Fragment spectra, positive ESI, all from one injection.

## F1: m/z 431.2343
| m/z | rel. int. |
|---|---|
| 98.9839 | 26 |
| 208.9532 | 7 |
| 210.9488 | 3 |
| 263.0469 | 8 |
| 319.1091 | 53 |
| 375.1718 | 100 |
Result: Precursor loses C4H8 to 375.1718. Candidate ion formulas, none certain: C25H36O4P+ 0.36. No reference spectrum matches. Retention time: 714 s.

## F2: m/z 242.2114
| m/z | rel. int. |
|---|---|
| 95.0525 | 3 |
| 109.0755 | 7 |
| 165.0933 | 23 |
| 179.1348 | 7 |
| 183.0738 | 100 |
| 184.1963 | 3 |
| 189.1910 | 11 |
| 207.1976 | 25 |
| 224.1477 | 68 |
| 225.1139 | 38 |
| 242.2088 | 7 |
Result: Ion formula probably C14H28NO2+. Some main peaks are unassigned, so the spectrum may be mixed. Retention time: 718 s.

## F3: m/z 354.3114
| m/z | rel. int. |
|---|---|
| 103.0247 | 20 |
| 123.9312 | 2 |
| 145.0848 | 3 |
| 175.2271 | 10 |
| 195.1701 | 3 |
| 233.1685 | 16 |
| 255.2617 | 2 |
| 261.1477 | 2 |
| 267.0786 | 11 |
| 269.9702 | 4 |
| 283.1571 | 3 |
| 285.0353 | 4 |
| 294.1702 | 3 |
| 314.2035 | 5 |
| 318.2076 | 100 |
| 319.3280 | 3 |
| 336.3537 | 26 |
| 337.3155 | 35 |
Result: Likely siloxane background ion. This scan alone may not settle the call. Retention time: 723 s.

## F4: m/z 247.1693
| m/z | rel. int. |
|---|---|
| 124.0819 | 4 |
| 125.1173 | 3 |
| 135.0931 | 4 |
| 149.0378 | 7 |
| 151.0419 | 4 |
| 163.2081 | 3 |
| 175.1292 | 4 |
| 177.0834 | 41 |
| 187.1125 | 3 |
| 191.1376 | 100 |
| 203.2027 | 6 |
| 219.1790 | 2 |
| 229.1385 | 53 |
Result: Composition C16H23O2+; not identified further. This scan alone may not settle the call. Some main peaks are unassigned, so the spectrum may be mixed. Retention time: 724 s.

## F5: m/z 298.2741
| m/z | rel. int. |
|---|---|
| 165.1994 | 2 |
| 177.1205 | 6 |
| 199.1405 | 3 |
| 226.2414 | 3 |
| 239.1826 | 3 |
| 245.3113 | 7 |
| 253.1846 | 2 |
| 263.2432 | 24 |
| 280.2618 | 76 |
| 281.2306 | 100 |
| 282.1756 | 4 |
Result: Composition C18H36NO2+; not identified further. Some main peaks are unassigned, so the spectrum may be mixed. Retention time: 728 s.

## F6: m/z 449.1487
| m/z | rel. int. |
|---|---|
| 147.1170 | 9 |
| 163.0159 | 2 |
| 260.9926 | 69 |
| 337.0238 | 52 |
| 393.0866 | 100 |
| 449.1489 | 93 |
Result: Precursor loses C4H8 to 393.0866. Fragments with one fitting formula: 147.1170 C11H15+. Candidate ion formulas, none certain: C19H31O8P2+ 0.41; C24H27NaO5P+ 0.11. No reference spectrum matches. Retention time: 729 s.

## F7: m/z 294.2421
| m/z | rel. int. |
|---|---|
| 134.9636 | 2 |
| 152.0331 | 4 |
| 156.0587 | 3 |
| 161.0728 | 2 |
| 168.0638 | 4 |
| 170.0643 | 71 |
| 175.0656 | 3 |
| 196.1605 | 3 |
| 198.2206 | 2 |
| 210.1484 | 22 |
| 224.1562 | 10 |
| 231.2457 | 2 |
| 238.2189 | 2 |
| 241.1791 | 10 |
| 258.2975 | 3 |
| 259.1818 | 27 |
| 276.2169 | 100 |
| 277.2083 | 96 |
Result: Composition C18H32NO2+; not identified further. This scan alone may not settle the call. Some main peaks are unassigned, so the spectrum may be mixed. Retention time: 731 s.

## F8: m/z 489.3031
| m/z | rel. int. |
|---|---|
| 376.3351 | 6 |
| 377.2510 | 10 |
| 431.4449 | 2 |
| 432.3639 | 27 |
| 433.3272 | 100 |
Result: Ion formula probably C29H44O4P+. The selected precursor is its M+2 isotope peak. Retention time: 734 s.

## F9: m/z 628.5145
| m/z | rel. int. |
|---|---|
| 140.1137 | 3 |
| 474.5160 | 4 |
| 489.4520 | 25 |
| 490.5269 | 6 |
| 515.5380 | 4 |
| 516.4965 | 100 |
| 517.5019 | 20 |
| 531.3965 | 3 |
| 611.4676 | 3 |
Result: Candidate ion formulas, none certain: C36H70NO7+ 0.49. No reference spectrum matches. Retention time: 735 s.

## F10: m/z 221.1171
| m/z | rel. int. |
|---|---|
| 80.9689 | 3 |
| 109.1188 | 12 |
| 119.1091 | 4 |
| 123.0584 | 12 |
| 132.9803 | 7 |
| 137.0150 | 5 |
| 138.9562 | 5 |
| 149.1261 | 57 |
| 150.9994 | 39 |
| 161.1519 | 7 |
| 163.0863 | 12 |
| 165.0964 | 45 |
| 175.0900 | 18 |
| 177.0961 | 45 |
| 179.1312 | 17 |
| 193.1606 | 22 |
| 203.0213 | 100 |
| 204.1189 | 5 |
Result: Composition C13H17O3+; not identified further. This scan alone may not settle the call. Some main peaks are unassigned, so the spectrum may be mixed. Retention time: 737 s.

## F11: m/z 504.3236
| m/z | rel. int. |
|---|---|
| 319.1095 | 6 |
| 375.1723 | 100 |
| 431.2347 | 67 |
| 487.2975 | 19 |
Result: Ion formula probably C29H47NO4P+. Retention time: 738 s.
Peak formulas, by exact mass: 319.1095 = C17H20O4P+ | 375.1723 = C21H28O4P+ | 431.2347 = C25H36O4P+ loss of C4H11N | 487.2975 = C29H44O4P+ loss of NH3
Possible structures for C29H43O4P [M+NH4]+ (probability): CC(C)(C)c1cc2c(c(C(C)(C)C)c1)OP(=O)(O)Oc1c(cc(C(C)(C)C)cc1C(C)(C)C)C2 47% | something else 53%

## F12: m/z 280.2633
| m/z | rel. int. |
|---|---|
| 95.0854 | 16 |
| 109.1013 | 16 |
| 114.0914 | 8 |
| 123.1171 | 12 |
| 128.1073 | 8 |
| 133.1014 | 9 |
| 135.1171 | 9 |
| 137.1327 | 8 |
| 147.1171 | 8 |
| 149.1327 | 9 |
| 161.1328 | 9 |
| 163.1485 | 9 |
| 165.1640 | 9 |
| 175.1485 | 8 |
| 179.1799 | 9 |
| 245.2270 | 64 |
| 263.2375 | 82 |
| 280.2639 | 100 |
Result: Tentatively the lipid FA 18:2 amide (C18H33NO, [M+H]+). Retention time: 738 s.
Peak formulas, by exact mass: 95.0854 = C7H11+ | 109.1013 = C8H13+ | 114.0914 = C6H12NO+ | 123.1171 = C9H15+ | 128.1073 = C7H14NO+ | 133.1014 = C10H13+ | 135.1171 = C10H15+ | 137.1327 = C10H17+ | 147.1171 = C11H15+ | 149.1327 = C11H17+ | 163.1485 = C12H19+ | 165.1640 = C12H21+ | 179.1799 = C13H23+ | 245.2270 = C18H29+ loss of H2O + NH3 | 263.2375 = C18H31O+ loss of NH3 | 280.2639 = C18H34NO+ precursor

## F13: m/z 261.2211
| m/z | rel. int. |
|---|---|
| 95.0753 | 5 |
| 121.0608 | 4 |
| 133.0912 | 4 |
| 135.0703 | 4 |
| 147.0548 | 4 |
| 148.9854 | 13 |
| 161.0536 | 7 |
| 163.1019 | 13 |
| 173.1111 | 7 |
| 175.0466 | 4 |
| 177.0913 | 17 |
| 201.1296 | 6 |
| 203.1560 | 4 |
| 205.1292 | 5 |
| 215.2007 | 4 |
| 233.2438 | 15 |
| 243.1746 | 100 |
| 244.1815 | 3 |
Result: Composition C18H29O+; not identified further. This scan alone may not settle the call. Some main peaks are unassigned, so the spectrum may be mixed. Retention time: 744 s.

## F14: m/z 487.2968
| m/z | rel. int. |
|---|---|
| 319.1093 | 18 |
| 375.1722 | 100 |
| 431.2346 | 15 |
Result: Tentatively CC(C)(C)c1cc2c(c(C(C)(C)C)c1)OP(=O)(O)Oc1c(cc(C(C)(C)C)cc1C(C)(C)C)C2 (C29H43O4P, [M+H]+). Retention time: 745 s.
Peak formulas, by exact mass: 319.1093 = C17H20O4P+ | 375.1722 = C21H28O4P+ | 431.2346 = C25H36O4P+ loss of C4H8
Possible structures for C29H43O4P [M+H]+ (probability): CC(C)(C)c1cc2c(c(C(C)(C)C)c1)OP(=O)(O)Oc1c(cc(C(C)(C)C)cc1C(C)(C)C)C2 54% | CC(C)(C)c1ccc2c(C(C)(C)C)c1Cc1c(C(C)(C)C)ccc(c1C(C)(C)C)OP(=O)(O)O2 4% | COP1(=O)Oc2c(cc(C(C)(C)C)cc2C(C)(C)C)-c2cc(C(C)(C)C)cc(C(C)(C)C)c2O1 4% | CC(C)(C)c1cc2c(c(C(C)(C)C)c1)Cc1c(cc(C(C)(C)C)cc1C(C)(C)C)OP(=O)(O)O2 4% | something else 34%

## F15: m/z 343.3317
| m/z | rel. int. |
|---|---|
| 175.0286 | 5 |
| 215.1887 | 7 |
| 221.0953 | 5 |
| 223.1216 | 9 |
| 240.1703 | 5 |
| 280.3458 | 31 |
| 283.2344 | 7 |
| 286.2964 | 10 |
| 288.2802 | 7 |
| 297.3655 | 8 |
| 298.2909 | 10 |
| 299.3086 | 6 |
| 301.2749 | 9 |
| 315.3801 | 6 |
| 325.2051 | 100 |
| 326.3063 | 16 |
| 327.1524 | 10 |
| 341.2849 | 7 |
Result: Ion formula probably C20H43N2O2+. This scan alone may not settle the call. Retention time: 748 s.

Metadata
Source: Homo sapiens
Mass spectrometer: LTQ Orbitrap Velos
Run details: method: lipidomics, positive mode; treatment: MERS-CoV delta16 mutant infection; time: 18 hours; material: Calu-3 2B4 cells
Data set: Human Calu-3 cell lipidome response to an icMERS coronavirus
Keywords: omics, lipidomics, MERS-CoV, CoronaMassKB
